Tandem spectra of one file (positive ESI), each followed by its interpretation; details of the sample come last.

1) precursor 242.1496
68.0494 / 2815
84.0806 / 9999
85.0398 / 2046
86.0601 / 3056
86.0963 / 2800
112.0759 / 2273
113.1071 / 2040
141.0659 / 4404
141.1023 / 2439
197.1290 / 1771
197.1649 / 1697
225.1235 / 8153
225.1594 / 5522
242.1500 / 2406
Likely formula C11H19N3O3 ([M+H]+, ion C11H20N3O3+). Class: Carboxylic acids and derivatives. Estimated probability 0.87. Retention 506 s. Energy setting: 50.
Assigned peaks: 68.0494: C4H6N+ | 84.0806: C5H10N+ | 85.0398: C3H5N2O+ | 86.0601: C4H8NO+ | 86.0963: C5H12N+ | 112.0759: C6H10NO+ | 113.1071: C6H13N2+ | 141.0659: C6H9N2O2+ | 141.1023: C7H13N2O+ | 197.1290: C10H17N2O2+ | 225.1235: C11H17N2O3+ | 242.1500: C11H20N3O3+ precursor
Structure candidates for C11H19N3O3 [M+H]+, most likely first: NCCCCC1NC(=O)C2CC(O)CN2C1=O (in silico) (0.12) | other (0.88)

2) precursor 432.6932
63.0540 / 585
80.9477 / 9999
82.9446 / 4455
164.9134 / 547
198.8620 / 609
Reads as inorganic or metal-containing ion. A better scan would help confirm this. Estimated probability 0.78. Retention 504 s. Energy setting: 50.

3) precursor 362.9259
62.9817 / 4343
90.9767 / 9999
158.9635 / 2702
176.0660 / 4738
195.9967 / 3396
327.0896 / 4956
Probably not a sample metabolite as such: salt cluster ion, C5H5O10Na6+. Estimated probability 0.88. The spectrum may be mixed. Retention 504 s. Energy setting: 50.

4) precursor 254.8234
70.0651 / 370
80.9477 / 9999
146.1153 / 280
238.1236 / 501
Reads as inorganic or metal-containing ion. A better scan would help confirm this. Estimated probability 0.78. Retention 504 s. Energy setting: 50.

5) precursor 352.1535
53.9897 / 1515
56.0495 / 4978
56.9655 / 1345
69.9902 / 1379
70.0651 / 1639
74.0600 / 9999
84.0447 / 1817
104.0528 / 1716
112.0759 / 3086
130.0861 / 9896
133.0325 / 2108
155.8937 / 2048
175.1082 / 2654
[M+H]+ of C13H25N3O6S; a weak lead is Thr-Thr-Met, CSCCC(NC(=O)C(NC(=O)C(N)C(C)O)C(C)O)C(=O)O or something close to it. Estimated probability 0.52. Retention 509 s. Energy setting: 50.
Assigned peaks: 56.0495: C3H6N+ | 70.0651: C4H8N+ | 74.0600: C3H8NO+ | 84.0447: C4H6NO+ | 104.0528: C4H10NS+ | 112.0759: C6H10NO+ | 130.0861: C6H12NO2+ | 133.0325: C5H9O2S+ | 175.1082: C7H15N2O3+
Structure candidates for C13H25N3O6S [M+H]+, most likely first: Thr-Thr-Met, CSCCC(NC(=O)C(NC(=O)C(N)C(C)O)C(C)O)C(=O)O (0.31) | other (0.69)

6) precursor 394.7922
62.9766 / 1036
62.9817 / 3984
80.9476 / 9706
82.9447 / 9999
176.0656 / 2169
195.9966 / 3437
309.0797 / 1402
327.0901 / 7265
Reads as inorganic or metal-containing ion. Estimated probability 0.80. Retention 503 s. Energy setting: 50.

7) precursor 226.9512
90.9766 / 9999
Probably not a sample metabolite as such: salt cluster ion, C3H3O6Na4+. A better scan would help confirm this. Estimated probability 0.95. Retention 504 s. Energy setting: 50.

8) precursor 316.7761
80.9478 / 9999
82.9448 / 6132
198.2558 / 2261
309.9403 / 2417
Reads as inorganic or metal-containing ion. Estimated probability 0.65. Retention 505 s. Energy setting: 50.

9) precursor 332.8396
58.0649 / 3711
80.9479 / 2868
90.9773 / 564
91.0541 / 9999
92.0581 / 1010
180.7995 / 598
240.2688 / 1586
By mass alone: 91.0541 C7H7+, 58.0649 C3H8N+. Retention 505 s. Energy setting: 50.

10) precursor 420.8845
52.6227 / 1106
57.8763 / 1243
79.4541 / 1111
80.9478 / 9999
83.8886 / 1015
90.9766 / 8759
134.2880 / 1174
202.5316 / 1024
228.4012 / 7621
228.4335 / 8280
Probably not a sample metabolite as such: salt cluster ion, C5H5O10ClNa7+. Estimated probability 0.85. Retention 504 s. Energy setting: 50.

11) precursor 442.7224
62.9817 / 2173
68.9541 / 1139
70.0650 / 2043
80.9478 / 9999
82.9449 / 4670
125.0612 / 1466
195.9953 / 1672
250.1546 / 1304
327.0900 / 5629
Reads as inorganic or metal-containing ion. Estimated probability 0.80. Retention 505 s. Energy setting: 50.

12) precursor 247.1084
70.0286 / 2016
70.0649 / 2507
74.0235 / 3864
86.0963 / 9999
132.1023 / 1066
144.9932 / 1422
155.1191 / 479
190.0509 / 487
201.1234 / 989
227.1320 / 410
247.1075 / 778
Likely formula C8H20N2O3S ([M+Na]+, ion C8H20N2NaO3S+). A better scan would help confirm this. Estimated probability 0.84. The spectrum may be mixed. Retention 509 s. Energy setting: 50.
Assigned peaks: 70.0286: C3H4NO+ | 70.0649: C4H8N+ | 74.0235: C2H4NO2+ | 86.0963: C5H12N+ | 132.1023: C6H14NO2+ | 144.9932: C3H6NaO3S+ | 190.0509: C5H13NNaO3S+ | 247.1075: C8H20N2NaO3S+ precursor
Structure candidates for C8H20N2O3S [M+Na]+, most likely first: 3-[3-aminopropyl(dimethyl)azaniumyl]propane-1-sulfonate, C[N+](C)(CCCN)CCCS(=O)(=O)[O-] (0.26) | other (0.74)

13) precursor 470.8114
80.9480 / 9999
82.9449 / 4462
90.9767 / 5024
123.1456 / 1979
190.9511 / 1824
Reads as inorganic or metal-containing ion. Estimated probability 0.80. Retention 504 s. Energy setting: 50.

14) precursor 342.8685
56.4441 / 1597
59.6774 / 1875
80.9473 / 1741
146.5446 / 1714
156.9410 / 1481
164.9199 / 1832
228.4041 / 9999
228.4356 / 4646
Probably not a sample metabolite as such: salt cluster ion, C3H3O6Cl2Na6+. A better scan would help confirm this. Estimated probability 0.93. Retention 508 s. Energy setting: 50.

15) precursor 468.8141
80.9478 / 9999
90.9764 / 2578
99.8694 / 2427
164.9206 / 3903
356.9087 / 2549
Reads as inorganic or metal-containing ion. Estimated probability 0.65. Retention 507 s. Energy setting: 50.

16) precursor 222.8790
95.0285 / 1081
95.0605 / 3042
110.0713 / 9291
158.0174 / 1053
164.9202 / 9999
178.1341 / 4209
No confident match or formula. Retention 509 s. Energy setting: 50.

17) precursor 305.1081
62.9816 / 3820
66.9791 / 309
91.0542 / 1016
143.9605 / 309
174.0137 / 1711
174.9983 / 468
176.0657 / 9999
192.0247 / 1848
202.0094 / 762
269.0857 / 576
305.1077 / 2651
Mass differences fit C5H7NO3 to 176.0657. By mass alone: 91.0542 C7H7+. Retention 505 s. Energy setting: 50.

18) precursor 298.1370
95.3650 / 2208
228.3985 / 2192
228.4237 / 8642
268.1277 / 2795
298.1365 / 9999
Composition C11H21N3NaO5+; not identified further. A better scan would help confirm this. Much of the strong signal is not assigned to this ion. Retention 506 s. Energy setting: 50.

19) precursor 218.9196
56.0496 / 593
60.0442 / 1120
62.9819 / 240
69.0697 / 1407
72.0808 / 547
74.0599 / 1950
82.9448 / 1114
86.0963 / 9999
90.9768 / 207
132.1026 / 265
No confident match or formula. The spectrum may be mixed. Retention 509 s. Energy setting: 50.

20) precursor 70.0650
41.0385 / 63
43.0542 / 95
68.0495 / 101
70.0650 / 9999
Composition C4H8N+; not identified further. May be an in-source fragment. Estimated probability 0.99. Retention 507 s. Energy setting: 50.
Assigned peaks: 41.0385: C3H5+ | 43.0542: C3H7+ | 70.0650: C4H8N+ precursor

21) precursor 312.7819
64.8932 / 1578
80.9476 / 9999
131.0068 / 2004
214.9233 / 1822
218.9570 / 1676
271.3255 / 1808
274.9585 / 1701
Reads as inorganic or metal-containing ion. Estimated probability 0.65. Retention 506 s. Energy setting: 50.

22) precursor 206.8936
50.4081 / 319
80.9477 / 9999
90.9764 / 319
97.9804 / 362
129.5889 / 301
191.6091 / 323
Probably not a sample metabolite as such: salt cluster ion, CHO2Cl2Na4+. A better scan would help confirm this. Estimated probability 0.95. Retention 504 s. Energy setting: 50.

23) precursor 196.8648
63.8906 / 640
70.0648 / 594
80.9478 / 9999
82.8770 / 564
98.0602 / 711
Unassigned. Retention 504 s. Energy setting: 50.

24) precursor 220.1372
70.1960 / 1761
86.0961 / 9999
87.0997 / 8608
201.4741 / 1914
Composition C9H19N2O4+; not identified further. The selected precursor is its M+1 isotope peak. Retention 510 s. Energy setting: 50.

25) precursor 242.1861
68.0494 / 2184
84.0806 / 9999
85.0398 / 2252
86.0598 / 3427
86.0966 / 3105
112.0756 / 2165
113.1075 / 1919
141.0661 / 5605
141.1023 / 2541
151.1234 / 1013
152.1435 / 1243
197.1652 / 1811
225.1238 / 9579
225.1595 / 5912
Likely formula C12H23N3O2 ([M+H]+, ion C12H24N3O2+). Estimated probability 0.76. The spectrum may be mixed. Retention 507 s. Energy setting: 50.
Assigned peaks: 68.0494: C4H6N+ | 84.0806: C5H10N+ | 85.0398: C3H5N2O+ | 86.0598: C4H8NO+ | 86.0966: C5H12N+ | 112.0756: C6H10NO+ | 113.1075: C6H13N2+ | 141.0661: C6H9N2O2+ | 141.1023: C7H13N2O+ | 151.1234: C9H15N2+ | 152.1435: C10H18N+ | 197.1652: C11H21N2O+ | 225.1595: C12H21N2O2+
Structure candidates for C12H23N3O2 [M+H]+, most likely first: 3-(4-aminobutyl)-6-(2-methylpropyl)piperazine-2,5-dione, CC(C)CC1NC(=O)C(CCCCN)NC1=O (0.29) | 3-(4-aminobutyl)-6-[(2S)-butan-2-yl]piperazine-2,5-dione, CCC(C)C1NC(=O)C(CCCCN)NC1=O (in silico) (0.09) | other (0.62)

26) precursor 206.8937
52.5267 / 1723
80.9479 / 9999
Probably not a sample metabolite as such: salt cluster ion, CHO2Cl2Na4+. A better scan would help confirm this. Estimated probability 0.95. Retention 509 s. Energy setting: 50.

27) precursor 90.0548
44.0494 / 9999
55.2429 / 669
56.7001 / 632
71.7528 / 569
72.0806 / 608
Tentatively Alanine, CC(N)C(=O)O (C3H7NO2, [M+H]+). Estimated probability 0.51. Retention 506 s. Energy setting: 50.
Assigned peaks: 44.0494: C2H6N+
Structure candidates for C3H7NO2 [M+H]+, most likely first: Alanine, CC(N)C(=O)O (0.51) | Sarcosine, CNCC(=O)O (0.13) | other (0.36)

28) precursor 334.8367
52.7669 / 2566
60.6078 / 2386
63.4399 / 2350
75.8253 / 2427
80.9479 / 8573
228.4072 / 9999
Reads as inorganic or metal-containing ion. A better scan would help confirm this. Estimated probability 0.78. Retention 505 s. Energy setting: 50.

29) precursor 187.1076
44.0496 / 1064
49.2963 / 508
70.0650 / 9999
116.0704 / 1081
Likely formula C8H14N2O3 ([M+H]+, ion C8H15N2O3+). Estimated probability 0.99. Retention 509 s. Energy setting: 50.
Assigned peaks: 44.0496: C2H6N+ | 70.0650: C4H8N+ | 116.0704: C5H10NO2+
Structure candidates for C8H14N2O3 [M+H]+, most likely first: Alanyl-proline, CC(N)C(=O)N1CCCC1C(=O)O (0.37) | other (0.63)

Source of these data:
Source: Escherichia coli
Acquired on: Thermo Orbitrap Exploris 240
Sample metadata: strain: clinical isolate; time: 2 h; material: culture supernatant; dose: 4x MIC; treatment: 4MIC CZA - 0MIC TGC; timepoint: 2h
Dataset: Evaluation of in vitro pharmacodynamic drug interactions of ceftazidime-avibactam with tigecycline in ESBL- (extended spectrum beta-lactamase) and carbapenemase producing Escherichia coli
